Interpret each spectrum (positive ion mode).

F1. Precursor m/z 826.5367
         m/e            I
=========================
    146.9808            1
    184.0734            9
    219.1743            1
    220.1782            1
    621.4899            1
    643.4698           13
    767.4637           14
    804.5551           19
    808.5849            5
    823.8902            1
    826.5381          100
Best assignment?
Composition C46H78NNaO8P+; not identified further. This scan alone may not settle the call. RT 5.7 min.
Annotated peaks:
826.5381: C46H78NNaO8P+ precursor
767.4637: C43H69NaO8P+
621.4899: C41H65O4+

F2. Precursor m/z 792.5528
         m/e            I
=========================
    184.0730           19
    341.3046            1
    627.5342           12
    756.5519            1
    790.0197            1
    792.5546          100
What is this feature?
Ion formula probably C45H79NO8P+. RT 5.9 min.
Annotated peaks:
792.5546: C45H79NO8P+ precursor
627.5342: C41H71O4+
341.3046: C21H41O3+
184.0730: C5H15NO4P+

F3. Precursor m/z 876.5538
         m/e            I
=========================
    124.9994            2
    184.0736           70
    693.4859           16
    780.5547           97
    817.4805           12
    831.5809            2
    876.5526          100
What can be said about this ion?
Ion formula probably C50H80NNaO8P+. RT 5.8 min.
Annotated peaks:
876.5526: C50H80NNaO8P+ precursor
817.4805: C47H71NaO8P+

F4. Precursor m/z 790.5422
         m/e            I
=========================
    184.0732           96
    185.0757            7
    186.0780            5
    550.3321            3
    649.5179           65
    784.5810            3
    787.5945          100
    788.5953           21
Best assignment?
Composition C45H77NO8P+; not identified further. RT 6.5 min.
Annotated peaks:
649.5179: C43H69O4+
184.0732: C5H15NO4P+

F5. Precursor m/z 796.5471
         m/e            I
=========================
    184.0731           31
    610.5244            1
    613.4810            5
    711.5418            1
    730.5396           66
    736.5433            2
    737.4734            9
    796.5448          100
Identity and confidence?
Tentatively the lipid PC 34:2;O (C42H80NO9P, [M+Na]+). Another ion of the same compound would help confirm this. RT 5.6 min.
Annotated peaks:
796.5448: C42H80NNaO9P+ precursor
737.4734: C39H71NaO9P+

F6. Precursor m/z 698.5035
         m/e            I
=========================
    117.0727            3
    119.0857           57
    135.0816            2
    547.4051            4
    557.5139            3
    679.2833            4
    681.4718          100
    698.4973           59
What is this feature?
Ion formula probably C42H68NO7+. RT 6.2 min.
Annotated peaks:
698.4973: C42H68NO7+ precursor
681.4718: C42H65O7+
119.0857: C9H11+
Possible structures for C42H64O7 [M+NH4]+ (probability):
CCCCCCCCCCCCCCCCCC(=O)OCC(O)C1OC(c2ccc(C)c(C)c2)OC2COC(c3ccc(C)c(C)c3)OC21 14%
not listed 86%

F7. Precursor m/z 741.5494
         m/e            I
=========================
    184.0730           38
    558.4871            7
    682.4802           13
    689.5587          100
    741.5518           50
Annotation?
Probably SM 34:1;O3, C39H79N2O7P, as [M+Na]+. This scan alone may not settle the call. RT 5.7 min.
Annotated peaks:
741.5518: C39H79N2NaO7P+ precursor
682.4802: C36H70NNaO7P+

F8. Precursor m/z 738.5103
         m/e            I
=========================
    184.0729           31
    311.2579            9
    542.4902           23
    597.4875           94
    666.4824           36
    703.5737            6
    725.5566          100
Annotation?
Composition C41H73NO8P+; not identified further. RT 5.9 min.
Annotated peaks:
666.4824: C38H69NO6P+
597.4875: C39H65O4+
542.4902: C36H64NO2+
311.2579: C19H35O3+
184.0729: C5H15NO4P+

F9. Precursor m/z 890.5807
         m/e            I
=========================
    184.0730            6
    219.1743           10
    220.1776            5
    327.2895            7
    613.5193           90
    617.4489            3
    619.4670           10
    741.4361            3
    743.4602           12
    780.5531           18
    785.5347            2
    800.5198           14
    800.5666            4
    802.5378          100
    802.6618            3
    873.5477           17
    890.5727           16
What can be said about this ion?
Ion formula probably C46H85NO13P+. This scan alone may not settle the call. RT 5.6 min.
Annotated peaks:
890.5727: C46H85NO13P+ precursor
873.5477: C46H82O13P+
780.5531: C44H79NO8P+
619.4670: C34H68O7P+
613.5193: C40H69O4+
327.2895: C20H39O3+
219.1743: C15H23O+
184.0730: C5H15NO4P+

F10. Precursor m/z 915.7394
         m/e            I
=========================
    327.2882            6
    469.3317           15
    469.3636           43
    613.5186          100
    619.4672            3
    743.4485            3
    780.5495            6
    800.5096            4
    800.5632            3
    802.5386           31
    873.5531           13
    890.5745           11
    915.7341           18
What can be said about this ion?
Ion formula probably C58H100NaO6+. This scan alone may not settle the call. RT 5.6 min.
Annotated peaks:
915.7341: C58H100NaO6+ precursor
327.2882: C20H39O3+
Possible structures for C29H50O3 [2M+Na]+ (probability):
Tocopherylquinone, CC1=C(C)C(=O)C(CCC(C)(O)CCCC(C)CCCC(C)CCCC(C)C)=C(C)C1=O 30%
not listed 70%

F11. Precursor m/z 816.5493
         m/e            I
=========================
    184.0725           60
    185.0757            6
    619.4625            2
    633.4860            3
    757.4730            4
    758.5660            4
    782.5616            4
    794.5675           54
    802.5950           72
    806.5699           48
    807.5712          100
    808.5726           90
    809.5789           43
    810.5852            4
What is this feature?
Ion formula probably C45H80NNaO8P+. Another ion of the same compound would help confirm this. Some main peaks are unassigned, so the spectrum may be mixed. RT 6.1 min.

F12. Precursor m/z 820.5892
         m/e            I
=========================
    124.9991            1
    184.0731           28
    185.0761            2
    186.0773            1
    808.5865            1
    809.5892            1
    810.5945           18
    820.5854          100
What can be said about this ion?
Ion formula probably C47H83NO8P+. RT 6.6 min.
Annotated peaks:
820.5854: C47H83NO8P+ precursor
184.0731: C5H15NO4P+

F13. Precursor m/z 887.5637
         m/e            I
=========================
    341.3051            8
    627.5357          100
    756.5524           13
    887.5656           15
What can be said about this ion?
Probably PI 38:4, C47H83O13P, as [M+H]+. RT 5.9 min.
Annotated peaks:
887.5656: C47H84O13P+ precursor
627.5357: C41H71O4+
341.3051: C21H41O3+

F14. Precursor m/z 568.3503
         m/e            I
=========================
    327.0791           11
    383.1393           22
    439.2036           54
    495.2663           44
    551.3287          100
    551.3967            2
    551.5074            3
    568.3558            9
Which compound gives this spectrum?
C34H51NO4P+; most likely C34H47O4P as [M+NH4]+. No structure assigned. RT 5.7 min.
Annotated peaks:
568.3558: C34H51NO4P+ precursor
551.3287: C34H48O4P+
495.2663: C30H40O4P+
439.2036: C26H32O4P+
383.1393: C22H24O4P+
327.0791: C18H16O4P+
Possible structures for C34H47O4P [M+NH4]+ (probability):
bis(2,4-ditert-butylphenyl) phenyl phosphate, CC(C)(C)c1ccc(OP(=O)(Oc2ccccc2)Oc2ccc(C(C)(C)C)cc2C(C)(C)C)c(C(C)(C)C)c1 22%
CC(C)(C)c1ccc(OP(=O)(Oc2ccc(C(C)(C)C)cc2)Oc2ccc(C(C)(C)C)cc2C(C)(C)C)cc1 (in silico) 12%
not listed 66%

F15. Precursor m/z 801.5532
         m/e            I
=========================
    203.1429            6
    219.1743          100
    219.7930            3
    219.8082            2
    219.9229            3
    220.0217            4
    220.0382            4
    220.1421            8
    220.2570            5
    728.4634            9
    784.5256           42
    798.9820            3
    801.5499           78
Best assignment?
[M+NH4]+ of C48H69N3O6; best candidate, uncertain: Irganox 3114, CC(C)(C)c1cc(Cn2c(=O)n(Cc3cc(C(C)(C)C)c(O)c(C(C)(C)C)c3)c(=O)n(Cc3cc(C(C)(C)C)c(O)c(C(C)(C)C)c3)c2=O)cc(C(C)(C)C)c1O. RT 5.7 min.
Annotated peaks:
801.5499: C48H73N4O6+ precursor
784.5256: C48H70N3O6+
728.4634: C44H62N3O6+
219.1743: C15H23O+
203.1429: C14H19O+
Possible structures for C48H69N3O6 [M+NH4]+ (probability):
Irganox 3114, CC(C)(C)c1cc(Cn2c(=O)n(Cc3cc(C(C)(C)C)c(O)c(C(C)(C)C)c3)c(=O)n(Cc3cc(C(C)(C)C)c(O)c(C(C)(C)C)c3)c2=O)cc(C(C)(C)C)c1O 66%
not listed 34%

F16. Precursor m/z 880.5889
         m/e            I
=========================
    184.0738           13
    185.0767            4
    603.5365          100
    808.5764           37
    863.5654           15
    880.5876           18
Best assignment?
Ion formula probably C45H87NO13P+. This scan alone may not settle the call. RT 5.9 min.
Annotated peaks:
880.5876: C45H87NO13P+ precursor
863.5654: C45H84O13P+

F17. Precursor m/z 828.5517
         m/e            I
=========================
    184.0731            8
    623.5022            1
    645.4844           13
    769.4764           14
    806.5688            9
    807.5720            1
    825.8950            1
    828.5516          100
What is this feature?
C46H80NNaO8P+; most likely C46H80NO8P as [M+Na]+. No structure assigned. RT 6.2 min.
Annotated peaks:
828.5516: C46H80NNaO8P+ precursor
769.4764: C43H71NaO8P+

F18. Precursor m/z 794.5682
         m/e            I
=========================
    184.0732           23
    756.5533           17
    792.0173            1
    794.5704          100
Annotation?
C45H81NO8P+; most likely C45H80NO8P as [M+H]+. No structure assigned. RT 6.1 min.
Annotated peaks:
794.5704: C45H81NO8P+ precursor
756.5533: C42H79NO8P+
184.0732: C5H15NO4P+

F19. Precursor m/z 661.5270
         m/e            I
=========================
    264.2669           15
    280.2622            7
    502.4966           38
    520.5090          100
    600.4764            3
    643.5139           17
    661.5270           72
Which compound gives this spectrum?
Probably PE-Cer 34:1;O2, C36H73N2O6P, as [M+H]+. RT 6.0 min.
Annotated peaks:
661.5270: C36H74N2O6P+ precursor
643.5139: C36H72N2O5P+
520.5090: C34H66NO2+
502.4966: C34H64NO+
280.2622: C18H34NO+
264.2669: C18H34N+

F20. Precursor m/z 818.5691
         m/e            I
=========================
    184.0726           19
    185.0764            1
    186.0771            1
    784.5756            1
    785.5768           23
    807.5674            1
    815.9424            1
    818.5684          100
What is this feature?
Ion formula probably C47H81NO8P+. RT 6.0 min.

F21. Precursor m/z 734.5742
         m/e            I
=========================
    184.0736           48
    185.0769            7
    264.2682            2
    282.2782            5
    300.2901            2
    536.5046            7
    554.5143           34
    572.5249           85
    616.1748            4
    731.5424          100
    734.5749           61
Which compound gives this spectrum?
Formula candidates: C47H76NO5+ (score 0.52, explains 90%). Under C47H76NO5+: assigned ions: 554.5143 C34H68NO4+, 536.5046 C34H66NO3+, 282.2782 C18H36NO+. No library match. RT 5.7 min.

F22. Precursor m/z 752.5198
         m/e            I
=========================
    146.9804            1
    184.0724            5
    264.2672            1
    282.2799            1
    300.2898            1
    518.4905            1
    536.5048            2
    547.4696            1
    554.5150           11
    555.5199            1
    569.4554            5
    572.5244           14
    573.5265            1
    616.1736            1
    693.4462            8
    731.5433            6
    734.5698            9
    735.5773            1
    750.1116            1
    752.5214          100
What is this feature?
Probably PC 32:2, C40H76NO8P, as [M+Na]+. RT 5.7 min.
Annotated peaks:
752.5214: C40H76NNaO8P+ precursor
693.4462: C37H67NaO8P+
554.5150: C34H68NO4+
300.2898: C18H38NO2+
282.2799: C18H36NO+
146.9804: C2H5NaO4P+

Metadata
Species: Mus musculus
Sample: material: plasma; treatment: maternal Western high-fat diet, no BPA; time: 10 months
Dataset: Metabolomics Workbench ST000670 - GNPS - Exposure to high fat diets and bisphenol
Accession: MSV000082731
